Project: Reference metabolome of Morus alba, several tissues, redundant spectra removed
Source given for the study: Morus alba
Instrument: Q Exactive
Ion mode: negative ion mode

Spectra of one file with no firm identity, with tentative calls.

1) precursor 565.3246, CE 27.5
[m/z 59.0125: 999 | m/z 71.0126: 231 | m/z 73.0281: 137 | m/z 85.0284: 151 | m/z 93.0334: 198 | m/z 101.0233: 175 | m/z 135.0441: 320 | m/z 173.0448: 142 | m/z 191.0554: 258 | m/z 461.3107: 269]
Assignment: Tentative formulas, best first: C28H45N4O8- 0.13. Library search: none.

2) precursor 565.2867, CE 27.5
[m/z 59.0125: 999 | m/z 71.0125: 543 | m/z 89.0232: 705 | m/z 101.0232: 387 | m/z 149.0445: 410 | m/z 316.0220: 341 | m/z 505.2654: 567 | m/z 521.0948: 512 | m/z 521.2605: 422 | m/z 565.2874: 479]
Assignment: Neutral losses: C2H4O2 to 505.2654. Formula: undetermined. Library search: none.

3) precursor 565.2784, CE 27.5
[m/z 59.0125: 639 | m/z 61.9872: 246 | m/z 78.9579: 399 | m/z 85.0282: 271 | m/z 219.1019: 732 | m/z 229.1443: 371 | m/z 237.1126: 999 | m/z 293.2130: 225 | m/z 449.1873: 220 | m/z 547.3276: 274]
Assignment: Tentative formulas, best first: C27H42N4O7P- 0.13. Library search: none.
